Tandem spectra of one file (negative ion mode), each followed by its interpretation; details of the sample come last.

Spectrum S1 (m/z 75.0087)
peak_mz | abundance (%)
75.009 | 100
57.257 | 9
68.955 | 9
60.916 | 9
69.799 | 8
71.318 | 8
The ion is C2H3O3-. A better scan would help confirm this. RT = 3.8 min Energy setting: 30.

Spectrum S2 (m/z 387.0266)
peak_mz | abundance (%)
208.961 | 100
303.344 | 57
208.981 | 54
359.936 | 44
Reads as inorganic or metal-containing ion. RT = 2.5 min Energy setting: 30.

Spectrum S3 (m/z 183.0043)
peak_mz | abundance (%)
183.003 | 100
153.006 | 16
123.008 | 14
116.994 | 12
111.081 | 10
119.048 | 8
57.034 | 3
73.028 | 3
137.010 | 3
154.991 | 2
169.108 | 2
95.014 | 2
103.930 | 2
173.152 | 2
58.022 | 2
C6H3N2O5-; most likely C6H4N2O5 as [M-H]-. No structure assigned. RT = 1.3 min Energy setting: 30.

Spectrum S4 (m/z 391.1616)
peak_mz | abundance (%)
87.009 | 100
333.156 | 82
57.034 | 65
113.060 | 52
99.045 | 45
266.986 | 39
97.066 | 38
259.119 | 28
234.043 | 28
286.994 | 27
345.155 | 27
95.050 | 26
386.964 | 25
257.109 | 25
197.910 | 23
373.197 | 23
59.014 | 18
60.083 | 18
Tentative formulas, best first: C18H23N4O6- 0.54. Assuming C18H23N4O6-: fragments: 345.155 C17H21N4O4-, 333.156 C16H21N4O4-, 259.119 C13H15N4O2-, 113.060 C6H9O2-, 99.045 C5H7O2-, 97.066 C6H9O-, 95.050 C6H7O-, 87.009 C3H3O3-, 60.083 C3H10N-, 59.014 C2H3O2-, 57.034 C3H5O-. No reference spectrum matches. The spectrum may be mixed. RT = 1.4 min Energy setting: 30.

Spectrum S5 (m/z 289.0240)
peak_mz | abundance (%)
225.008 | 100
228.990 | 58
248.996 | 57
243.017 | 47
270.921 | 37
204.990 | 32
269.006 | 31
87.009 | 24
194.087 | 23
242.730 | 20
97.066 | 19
Precursor loses CH2O2 to 243.017, CH2O2 + H2O to 225.008. Formula: undetermined. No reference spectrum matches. RT = 1.4 min Energy setting: 30.

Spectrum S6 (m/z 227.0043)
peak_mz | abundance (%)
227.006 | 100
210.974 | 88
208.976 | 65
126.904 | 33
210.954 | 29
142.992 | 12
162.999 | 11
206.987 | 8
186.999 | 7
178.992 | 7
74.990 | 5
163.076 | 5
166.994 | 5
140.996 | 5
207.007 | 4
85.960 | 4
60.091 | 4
Reads as inorganic or metal-containing ion. The spectrum may be mixed. RT = 1.5 min Energy setting: 30.

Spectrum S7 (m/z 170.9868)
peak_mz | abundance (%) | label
104.995 | 100 | C4F3- (loss of CF2O)
142.992 | 87 | C4F5- (loss of CO)
170.987 | 78 | C5F5O- (precursor)
92.996 | 73 | C3F3- (loss of C2F2O)
103.000 | 32 | 
120.990 | 19 | C4F3O- (loss of CF2)
53.967 | 17 | 
Ion formula probably C5F5O-. RT = 2.5 min Energy setting: 30.
Chance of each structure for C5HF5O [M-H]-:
  3,4,4,5,5-pentafluorocyclopent-2-en-1-one, O=C1C=C(F)C(F)(F)C1(F)F: 0.07
  2,3,4,5,6-pentafluoro-2H-pyran, FC1=C(F)C(F)=C(F)C(F)O1: 0.04
  O=C1C(F)=CC(F)(F)C1(F)F (in silico): 0.04
  none of these: 0.85

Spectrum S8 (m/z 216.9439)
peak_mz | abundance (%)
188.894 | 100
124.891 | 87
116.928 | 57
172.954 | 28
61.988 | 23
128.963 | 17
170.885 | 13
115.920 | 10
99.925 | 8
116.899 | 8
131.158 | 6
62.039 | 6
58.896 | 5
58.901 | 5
Reads as inorganic or metal-containing ion. The spectrum may be mixed. RT = 2.0 min Energy setting: 30.

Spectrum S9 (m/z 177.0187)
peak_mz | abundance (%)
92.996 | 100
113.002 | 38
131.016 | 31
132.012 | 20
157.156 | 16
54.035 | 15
Precursor loses CH2O2 + H2O to 113.002. Formula: undetermined. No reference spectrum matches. RT = 2.3 min Energy setting: 30.

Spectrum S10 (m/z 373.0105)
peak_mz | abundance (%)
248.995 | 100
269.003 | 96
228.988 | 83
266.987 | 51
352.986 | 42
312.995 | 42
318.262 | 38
Reads as metal adduct ion. RT = 1.7 min Energy setting: 30.

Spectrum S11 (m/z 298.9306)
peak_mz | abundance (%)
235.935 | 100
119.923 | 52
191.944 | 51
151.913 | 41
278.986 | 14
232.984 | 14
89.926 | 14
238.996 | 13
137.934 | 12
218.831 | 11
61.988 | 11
Reads as inorganic or metal-containing ion. RT = 1.9 min Energy setting: 30.

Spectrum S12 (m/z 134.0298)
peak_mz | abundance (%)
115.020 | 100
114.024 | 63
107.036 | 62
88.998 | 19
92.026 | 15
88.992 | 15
Precursor loses HF to 114.024. Formula: undetermined. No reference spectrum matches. RT = 2.6 min Energy setting: 30.

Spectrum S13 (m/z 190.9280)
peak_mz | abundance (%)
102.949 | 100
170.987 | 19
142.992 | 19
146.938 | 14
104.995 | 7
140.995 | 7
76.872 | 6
Reads as inorganic or metal-containing ion. RT = 2.4 min Energy setting: 30.

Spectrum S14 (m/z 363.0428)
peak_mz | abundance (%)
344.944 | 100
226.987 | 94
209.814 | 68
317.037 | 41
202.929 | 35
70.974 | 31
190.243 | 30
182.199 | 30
Reads as inorganic or metal-containing ion. RT = 1.3 min Energy setting: 30.

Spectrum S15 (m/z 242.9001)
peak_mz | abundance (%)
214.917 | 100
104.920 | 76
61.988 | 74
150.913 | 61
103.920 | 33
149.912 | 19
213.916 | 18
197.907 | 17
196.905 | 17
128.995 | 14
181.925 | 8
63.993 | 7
Reads as inorganic or metal-containing ion. RT = 2.0 min Energy setting: 30.

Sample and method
Instrument: Thermo Q Exactive HF hybrid Orbitrap
Sample: run type: pooled QC; material: HEK cells; chromatography: HILIC; XBridge BEH Amide (100 x 2.1mm,2.5um)
Study: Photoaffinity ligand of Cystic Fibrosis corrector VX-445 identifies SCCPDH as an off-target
